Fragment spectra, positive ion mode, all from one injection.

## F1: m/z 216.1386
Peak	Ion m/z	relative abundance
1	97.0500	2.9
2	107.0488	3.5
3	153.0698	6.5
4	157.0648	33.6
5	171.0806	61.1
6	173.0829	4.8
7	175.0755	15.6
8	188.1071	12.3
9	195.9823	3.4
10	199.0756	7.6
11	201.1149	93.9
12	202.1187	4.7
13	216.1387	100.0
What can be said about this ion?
Tentative composition C14H18NO+. Confidence 0.81. Observed at 188 s.
Peak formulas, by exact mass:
- 153.0698 = C12H9+ loss of C2H9NO
- 157.0648 = C11H9O+ loss of C3H9N
- 171.0806 = C12H11O+ loss of C2H7N
- 188.1071 = C12H14NO+ loss of C2H4
- 201.1149 = C13H15NO+•
- 216.1387 = precursor

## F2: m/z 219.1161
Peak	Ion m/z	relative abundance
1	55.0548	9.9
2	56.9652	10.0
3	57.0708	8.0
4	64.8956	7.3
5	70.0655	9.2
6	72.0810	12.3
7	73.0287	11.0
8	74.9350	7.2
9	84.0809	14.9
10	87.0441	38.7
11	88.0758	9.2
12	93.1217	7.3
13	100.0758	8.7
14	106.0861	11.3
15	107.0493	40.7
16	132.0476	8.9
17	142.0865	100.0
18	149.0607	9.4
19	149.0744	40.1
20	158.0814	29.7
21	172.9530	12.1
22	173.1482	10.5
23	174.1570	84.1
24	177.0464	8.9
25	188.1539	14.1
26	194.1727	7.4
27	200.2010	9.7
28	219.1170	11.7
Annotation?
Likely formula C9H18N2O2S ([M+H]+, ion C9H19N2O2S+). Likely class: Carboxylic acids and derivatives. This scan alone may not settle the call. Confidence 0.91. Observed at 205 s.
Ranked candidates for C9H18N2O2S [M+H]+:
- CC(C)C(=O)NCCC(=O)NCCS (in silico) (14%)
- N-[3-oxo-3-(2-sulfanylethylamino)propyl]butanamide, CCCC(=O)NCCC(=O)NCCS (7%)
- none of these (79%)
Peak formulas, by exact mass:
- 55.0548 = C4H7+ loss of C5H12N2O2S
- 57.0708 = C4H9+ loss of C5H10N2O2S
- 70.0655 = C4H8N+ loss of C5H11NO2S
- 72.0810 = C4H10N+ loss of C5H9NO2S
- 73.0287 = C3H5O2+ loss of C6H14N2S
- 84.0809 = C5H10N+ loss of C4H9NO2S
- 87.0441 = C4H7O2+ loss of C5H12N2S
- 88.0758 = C4H10NO+ loss of C5H9NOS
- 100.0758 = C5H10NO+ loss of C4H9NOS
- 106.0861 = C4H12NO2+ loss of C5H7NS
- 107.0493 = C7H7O+ loss of C2H12N2OS
- 132.0476 = C5H10NOS+ loss of C4H9NO
- 142.0865 = C7H12NO2+ loss of C2H7NS
- 149.0744 = C5H13N2OS+ loss of C4H6O
- 219.1170 = precursor

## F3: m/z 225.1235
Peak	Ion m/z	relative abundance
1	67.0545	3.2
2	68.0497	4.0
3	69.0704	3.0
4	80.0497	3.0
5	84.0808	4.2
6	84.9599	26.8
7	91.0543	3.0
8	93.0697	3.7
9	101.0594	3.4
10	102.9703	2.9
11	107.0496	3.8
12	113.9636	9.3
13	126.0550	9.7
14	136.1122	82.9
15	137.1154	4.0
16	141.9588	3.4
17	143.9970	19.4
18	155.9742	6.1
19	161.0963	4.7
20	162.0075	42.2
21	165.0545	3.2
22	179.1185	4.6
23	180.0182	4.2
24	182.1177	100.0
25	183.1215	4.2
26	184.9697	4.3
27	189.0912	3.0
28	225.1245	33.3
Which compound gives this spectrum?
Likely formula C11H16N2O3 ([M+H]+, ion C11H17N2O3+). Confidence 0.77. Observed at 187 s.
Peak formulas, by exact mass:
- 84.0808 = C5H10N+ loss of C6H7NO3
- 126.0550 = C6H8NO2+ loss of C5H9NO
- 136.1122 = C9H14N+ loss of C2H3NO3
- 179.1185 = C10H15N2O+ loss of CH2O2
- 182.1177 = C10H16NO2+ loss of HNCO
- 225.1245 = precursor

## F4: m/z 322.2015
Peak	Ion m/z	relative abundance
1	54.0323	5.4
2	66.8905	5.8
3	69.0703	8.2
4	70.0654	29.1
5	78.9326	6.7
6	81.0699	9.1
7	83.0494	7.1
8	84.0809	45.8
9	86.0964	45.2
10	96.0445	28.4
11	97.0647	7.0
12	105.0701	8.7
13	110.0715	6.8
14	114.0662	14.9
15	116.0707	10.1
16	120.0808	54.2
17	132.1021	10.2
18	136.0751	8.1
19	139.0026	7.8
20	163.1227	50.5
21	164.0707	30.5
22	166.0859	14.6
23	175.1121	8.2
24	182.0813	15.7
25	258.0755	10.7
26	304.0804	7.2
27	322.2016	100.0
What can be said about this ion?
Tentative composition C18H28NO4+. This scan alone may not settle the call. Confidence 0.84. Observed at 181 s.
Peak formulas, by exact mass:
- 69.0703 = C5H9+
- 70.0654 = C4H8N+
- 81.0699 = C6H9+
- 83.0494 = C5H7O+
- 84.0809 = C5H10N+
- 86.0964 = C5H12N+
- 96.0445 = C5H6NO+
- 97.0647 = C6H9O+
- 105.0701 = C8H9+
- 116.0707 = C5H10NO2+
- 120.0808 = C8H10N+
- 132.1021 = C6H14NO2+ loss of C12H14O2
- 136.0751 = C8H10NO+ loss of C10H18O3
- 164.0707 = C9H10NO2+ loss of C9H18O2
- 166.0859 = C9H12NO2+ loss of C9H16O2
- 175.1121 = C12H15O+ loss of C6H13NO3
- 182.0813 = C9H12NO3+ loss of C9H16O
- 322.2016 = precursor

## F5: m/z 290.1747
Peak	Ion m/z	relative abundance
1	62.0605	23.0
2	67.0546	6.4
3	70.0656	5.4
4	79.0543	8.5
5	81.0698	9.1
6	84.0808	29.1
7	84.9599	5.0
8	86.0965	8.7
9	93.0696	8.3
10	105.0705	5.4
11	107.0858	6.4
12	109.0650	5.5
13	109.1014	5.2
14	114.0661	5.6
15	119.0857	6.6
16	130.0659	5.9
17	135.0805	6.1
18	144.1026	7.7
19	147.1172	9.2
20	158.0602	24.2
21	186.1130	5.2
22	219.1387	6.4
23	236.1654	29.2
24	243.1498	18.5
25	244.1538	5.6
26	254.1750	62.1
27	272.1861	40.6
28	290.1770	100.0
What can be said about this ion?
By mass alone: 147.1172 C11H15+, 144.1026 C7H14NO2+, 135.0805 C9H11O+, 119.0857 C9H11+, 114.0661 C4H8N3O+, 109.1014 C8H13+, 109.0650 C7H9O+, 107.0858 C8H11+, 105.0705 C8H9+, 93.0696 C7H9+, 86.0965 C5H12N+, 84.0808 C5H10N+, 81.0698 C6H9+, 79.0543 C6H7+, 70.0656 C4H8N+, 67.0546 C5H7+, 62.0605 C2H8NO+. No formula scored well. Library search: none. Observed at 181 s.

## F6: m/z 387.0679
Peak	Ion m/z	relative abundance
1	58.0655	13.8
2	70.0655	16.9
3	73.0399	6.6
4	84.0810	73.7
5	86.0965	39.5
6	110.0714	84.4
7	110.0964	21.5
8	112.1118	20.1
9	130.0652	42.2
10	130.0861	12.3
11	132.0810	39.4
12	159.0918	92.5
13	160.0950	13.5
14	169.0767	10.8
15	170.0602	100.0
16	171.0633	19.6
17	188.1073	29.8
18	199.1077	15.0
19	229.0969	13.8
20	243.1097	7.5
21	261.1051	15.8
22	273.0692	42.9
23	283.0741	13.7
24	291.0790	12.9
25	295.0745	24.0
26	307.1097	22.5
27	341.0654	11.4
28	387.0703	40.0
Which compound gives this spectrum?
By mass alone: 159.0918 C10H11N2+, 132.0810 C9H10N+, 130.0861 C6H12NO2+, 130.0652 C9H8N+, 112.1118 C7H14N+, 110.0964 C7H12N+, 110.0714 C5H8N3+, 86.0965 C5H12N+, 84.0810 C5H10N+, 73.0399 C2H5N2O+, 70.0655 C4H8N+, 58.0655 C3H8N+. No formula scored well. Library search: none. Observed at 179 s.

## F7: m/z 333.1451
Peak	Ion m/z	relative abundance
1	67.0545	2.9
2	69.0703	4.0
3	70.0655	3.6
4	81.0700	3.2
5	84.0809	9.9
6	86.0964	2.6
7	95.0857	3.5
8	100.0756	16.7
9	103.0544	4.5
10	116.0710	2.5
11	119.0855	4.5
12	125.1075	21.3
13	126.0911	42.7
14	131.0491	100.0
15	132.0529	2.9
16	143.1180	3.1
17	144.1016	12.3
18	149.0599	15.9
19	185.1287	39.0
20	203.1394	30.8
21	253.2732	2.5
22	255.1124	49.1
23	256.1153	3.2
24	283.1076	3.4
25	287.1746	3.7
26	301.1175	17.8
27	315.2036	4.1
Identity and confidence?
Likely formula C17H20N2O5 ([M+H]+, ion C17H21N2O5+). Confidence 0.90. Observed at 212 s.
Peak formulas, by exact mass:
- 69.0703 = C5H9+
- 84.0809 = C5H10N+
- 100.0756 = C5H10NO+
- 103.0544 = C8H7+
- 119.0855 = C9H11+
- 125.1075 = C7H13N2+
- 126.0911 = C7H12NO+
- 131.0491 = C9H7O+
- 144.1016 = C7H14NO2+ loss of C10H7NO3
- 149.0599 = C9H9O2+ loss of C8H12N2O3
- 185.1287 = C9H17N2O2+ loss of C8H4O3
- 255.1124 = C15H15N2O2+ loss of C2H6O3
- 301.1175 = C16H17N2O4+ loss of CH4O

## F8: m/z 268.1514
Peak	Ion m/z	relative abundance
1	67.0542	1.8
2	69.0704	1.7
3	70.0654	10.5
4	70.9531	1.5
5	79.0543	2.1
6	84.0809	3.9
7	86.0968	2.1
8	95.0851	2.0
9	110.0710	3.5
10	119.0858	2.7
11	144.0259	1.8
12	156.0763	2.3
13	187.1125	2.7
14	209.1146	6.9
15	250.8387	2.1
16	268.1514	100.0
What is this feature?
Tentative composition C12H23NNaO4+. Another ion of the same compound would help confirm this. Confidence 0.90. Observed at 200 s.
Peak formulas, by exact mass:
- 67.0542 = C5H7+
- 69.0704 = C5H9+ loss of C7H14NNaO4
- 70.0654 = C4H8N+ loss of C8H15NaO4
- 79.0543 = C6H7+ loss of C6H16NNaO4
- 84.0809 = C5H10N+ loss of C7H13NaO4
- 86.0968 = C5H12N+ loss of C7H11NaO4
- 95.0851 = C7H11+ loss of C5H12NNaO4
- 119.0858 = C9H11+ loss of C3H12NNaO4
- 144.0259 = C3H7NNaO4+ loss of C9H16
- 209.1146 = C10H18NaO3+ loss of C2H5NO
- 268.1514 = precursor

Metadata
Sample origin: Mus musculus
MS platform: Q Exactive
Preparation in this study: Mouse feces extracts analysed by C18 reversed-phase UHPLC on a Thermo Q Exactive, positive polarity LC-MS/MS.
Material: feces
Genotype: wild type
Medium: normal chow diet
Study: SEED - Fpr1
